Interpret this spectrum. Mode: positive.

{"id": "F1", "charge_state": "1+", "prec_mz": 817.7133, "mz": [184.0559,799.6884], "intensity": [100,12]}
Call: Tentative composition C47H98N2O6P+. This scan alone may not settle the call. Some main peaks are unassigned, so the spectrum may be mixed. RT = 24.4 min

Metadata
Source: Homo sapiens
Preparation in this study: Modified Folch chloroform/methanol extraction of 25 µL plasma; reversed-phase CSH C18 LC with positive ESI on an LTQ Orbitrap Velos; Agilent 6560 IM-QTOF also used.
Extract: modified Folch chloroform/methanol
Material: plasma
Method: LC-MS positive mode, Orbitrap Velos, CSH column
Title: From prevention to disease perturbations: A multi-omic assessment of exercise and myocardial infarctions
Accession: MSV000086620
